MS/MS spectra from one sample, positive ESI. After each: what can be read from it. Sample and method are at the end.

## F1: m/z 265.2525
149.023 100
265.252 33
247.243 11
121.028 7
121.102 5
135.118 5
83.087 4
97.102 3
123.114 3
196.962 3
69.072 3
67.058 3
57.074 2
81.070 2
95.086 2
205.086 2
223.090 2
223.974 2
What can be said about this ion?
Best ion formula, uncertain: C18H33O+. This ion alone may not settle the call. Some main peaks are unassigned, so the spectrum may be mixed. Elutes at 2.9 min.

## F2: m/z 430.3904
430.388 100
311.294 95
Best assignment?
Ranked ion formulas (unconfirmed): C25H52NO4+ (score 0.57, explains 68%). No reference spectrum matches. Elutes at 2.9 min.

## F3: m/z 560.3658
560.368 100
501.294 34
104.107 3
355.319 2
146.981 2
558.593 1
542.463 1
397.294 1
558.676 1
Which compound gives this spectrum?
Ion C27H56NNaO7P+, likely [M+Na]+ of C27H56NO7P; structure open. Class: Glycerophospholipids. Confidence 0.95. Elutes at 3.0 min.
Annotated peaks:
104.107: C5H14NO+
146.981: C2H5NaO4P+
355.319: C22H43O3+
501.294: C24H47NaO7P+ (C3H9N lost)
560.368: precursor

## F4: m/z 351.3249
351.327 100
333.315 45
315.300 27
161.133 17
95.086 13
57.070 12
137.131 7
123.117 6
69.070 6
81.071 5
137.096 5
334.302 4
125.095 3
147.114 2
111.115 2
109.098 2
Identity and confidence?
Likely the lipid FA 23:2 (C23H42O2, [M+H]+). Confidence 0.72. Elutes at 4.0 min.
Annotated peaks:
57.070: C4H9+
69.070: C5H9+
81.071: C6H9+
95.086: C7H11+
123.117: C9H15+
137.096: C9H13O+
137.131: C10H17+
161.133: C12H17+
333.315: C23H41O+ (H2O lost)
351.327: precursor

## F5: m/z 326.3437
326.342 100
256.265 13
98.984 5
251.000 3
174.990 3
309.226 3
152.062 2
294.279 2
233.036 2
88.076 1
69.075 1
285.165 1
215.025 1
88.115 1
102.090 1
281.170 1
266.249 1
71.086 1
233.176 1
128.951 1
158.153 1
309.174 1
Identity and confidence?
Ion C21H44NO+, likely [M+H]+ of C21H43NO; structure open. Elutes at 4.1 min.

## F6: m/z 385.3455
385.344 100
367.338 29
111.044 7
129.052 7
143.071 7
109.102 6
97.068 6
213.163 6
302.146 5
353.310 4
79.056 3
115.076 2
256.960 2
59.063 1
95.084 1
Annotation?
Fragments with one fitting formula: 143.071 C7H11O3+, 115.076 C6H11O2+, 109.102 C8H13+. No confident formula. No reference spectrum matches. Elutes at 5.1 min.

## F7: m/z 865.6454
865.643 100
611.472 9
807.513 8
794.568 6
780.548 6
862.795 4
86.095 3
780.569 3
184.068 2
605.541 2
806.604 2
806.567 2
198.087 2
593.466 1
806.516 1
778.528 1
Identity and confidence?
Losses from the precursor: C3H9N to 806.567. Fragments with one fitting formula: 86.095 C5H12N+. No confident formula. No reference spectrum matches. Elutes at 5.6 min.

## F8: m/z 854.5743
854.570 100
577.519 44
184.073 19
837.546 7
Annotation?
Best ion formula, uncertain: C43H85NO13P+. Confidence 0.59. Elutes at 5.7 min.
Annotated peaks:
184.073: C5H15NO4P+
577.519: C37H69O4+
837.546: C43H82O13P+ (NH3 lost)
854.570: precursor

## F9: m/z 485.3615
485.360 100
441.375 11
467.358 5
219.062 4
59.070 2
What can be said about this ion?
Best ion formula, uncertain: C31H49O4+. Confidence 0.69. Elutes at 5.8 min.
Annotated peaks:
441.375: C30H49O2+ (CO2 lost)
485.360: precursor

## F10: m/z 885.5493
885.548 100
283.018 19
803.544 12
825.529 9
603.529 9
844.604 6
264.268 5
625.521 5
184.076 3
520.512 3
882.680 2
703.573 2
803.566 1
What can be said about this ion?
Ion C45H83NaO13P+, likely [M+Na]+ of C45H83O13P; structure open. Confidence 0.73. Elutes at 5.9 min.
Annotated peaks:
283.018: C6H13NaO9P+
625.521: C41H69O4+
803.566: C45H80NaO10+ (H3O3P lost)
885.548: precursor

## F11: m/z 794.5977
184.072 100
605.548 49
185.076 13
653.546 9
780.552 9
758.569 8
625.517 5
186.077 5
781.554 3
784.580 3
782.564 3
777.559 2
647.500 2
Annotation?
Best ion formula, uncertain: C42H85NO10P+. Class: Glycerophospholipids. Confidence 0.85. Elutes at 6.4 min.
Annotated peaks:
184.072: C5H15NO4P+
605.548: C39H73O4+
653.546: C36H78O7P+
758.569: C42H81NO8P+ (2 H2O lost)

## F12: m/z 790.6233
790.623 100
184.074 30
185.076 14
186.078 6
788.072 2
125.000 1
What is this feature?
Likely the lipid PC 36:1 (C44H86NO8P, [M+H]+). What was isolated is the M+2 isotope of that ion. Confidence 0.82. Elutes at 7.4 min.

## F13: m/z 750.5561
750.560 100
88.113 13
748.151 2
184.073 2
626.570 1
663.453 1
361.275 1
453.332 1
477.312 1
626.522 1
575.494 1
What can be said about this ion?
Fragments with one fitting formula: 88.113 C5H14N+. Ranked ion formulas (unconfirmed): C40H82NO7P2+ (score 0.34, explains 89%). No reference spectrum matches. Elutes at 7.7 min.

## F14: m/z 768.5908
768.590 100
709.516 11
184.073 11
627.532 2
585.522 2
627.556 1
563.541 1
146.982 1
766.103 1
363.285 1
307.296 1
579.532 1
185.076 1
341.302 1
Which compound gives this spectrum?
Tentatively the lipid PC O-36:4 (C44H82NO7P, [M+H]+). This spectrum alone may not be enough to confirm it. Confidence 0.56. Elutes at 7.7 min.
Annotated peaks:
184.073: C5H15NO4P+
563.541: C37H71O3+
579.532: C37H71O4+
585.522: C39H69O3+
627.532: C41H71O4+
709.516: C41H74O7P+ (C3H9N lost)
768.590: precursor

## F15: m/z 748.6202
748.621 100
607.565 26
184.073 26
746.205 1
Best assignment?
Ion C42H87NO7P+, likely [M+H]+ of C42H86NO7P; structure open. Class: Glycerophospholipids. Confidence 0.82. Elutes at 7.8 min.
Annotated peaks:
184.073: C5H15NO4P+
607.565: C39H75O4+
748.621: precursor

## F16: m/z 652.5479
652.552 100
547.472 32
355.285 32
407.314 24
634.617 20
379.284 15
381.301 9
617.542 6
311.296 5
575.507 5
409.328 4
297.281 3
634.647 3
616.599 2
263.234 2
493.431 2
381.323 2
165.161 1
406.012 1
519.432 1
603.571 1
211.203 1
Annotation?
Best ion formula, uncertain: C39H74NO6+. Elutes at 8.1 min.
Annotated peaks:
311.296: C20H39O2+
355.285: C21H39O4+
379.284: C23H39O4+
381.301: C23H41O4+
407.314: C25H43O4+
409.328: C25H45O4+
547.472: C35H63O4+
652.552: precursor

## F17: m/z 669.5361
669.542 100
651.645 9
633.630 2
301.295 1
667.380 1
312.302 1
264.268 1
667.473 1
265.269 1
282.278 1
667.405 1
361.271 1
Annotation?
Likely inorganic or metal-containing ion. Confidence 0.80. Elutes at 8.2 min.

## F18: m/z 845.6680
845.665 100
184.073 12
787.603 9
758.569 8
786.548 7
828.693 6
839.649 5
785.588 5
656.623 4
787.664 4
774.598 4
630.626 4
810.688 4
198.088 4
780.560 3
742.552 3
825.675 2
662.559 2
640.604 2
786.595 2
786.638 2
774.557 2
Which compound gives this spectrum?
Losses from the precursor: C3H9N to 786.595. No confident formula. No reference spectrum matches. Elutes at 8.2 min.

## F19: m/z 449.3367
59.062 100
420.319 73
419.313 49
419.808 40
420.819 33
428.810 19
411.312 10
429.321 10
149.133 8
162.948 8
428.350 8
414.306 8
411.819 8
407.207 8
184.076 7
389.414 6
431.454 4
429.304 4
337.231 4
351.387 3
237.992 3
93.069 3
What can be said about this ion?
Best ion formula, uncertain: C26H45N2O4+. Elutes at 8.2 min.

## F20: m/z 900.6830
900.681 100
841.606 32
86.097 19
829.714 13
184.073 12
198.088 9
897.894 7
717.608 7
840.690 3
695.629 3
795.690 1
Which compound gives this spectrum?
Losses from the precursor: C3H9N to 841.606. Fragments with one fitting formula: 86.097 C5H12N+. No confident formula. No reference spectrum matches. Elutes at 8.3 min.

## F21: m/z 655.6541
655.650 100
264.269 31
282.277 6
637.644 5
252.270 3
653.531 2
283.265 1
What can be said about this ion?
Losses from the precursor: H2O to 637.644. Ranked ion formulas (unconfirmed): C44H83N2O+ (score 0.11, explains 52%). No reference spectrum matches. Elutes at 8.9 min.

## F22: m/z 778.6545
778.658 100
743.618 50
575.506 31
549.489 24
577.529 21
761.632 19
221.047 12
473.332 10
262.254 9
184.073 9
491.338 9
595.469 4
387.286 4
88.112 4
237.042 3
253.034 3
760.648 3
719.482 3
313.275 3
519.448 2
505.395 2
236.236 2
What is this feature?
Losses from the precursor: H2O + NH3 to 743.618. Fragments with one fitting formula: 88.112 C5H14N+. No confident formula. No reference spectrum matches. Elutes at 9.0 min.

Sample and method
Source: Homo sapiens
Study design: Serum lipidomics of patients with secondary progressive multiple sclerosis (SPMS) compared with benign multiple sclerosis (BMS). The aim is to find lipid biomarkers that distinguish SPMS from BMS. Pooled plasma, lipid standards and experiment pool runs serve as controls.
Preparation in this study: Serum lipid extraction.
This injection: clinical group: secondary progressive multiple sclerosis; method: LC-QTOF positive mode; material: serum
Project: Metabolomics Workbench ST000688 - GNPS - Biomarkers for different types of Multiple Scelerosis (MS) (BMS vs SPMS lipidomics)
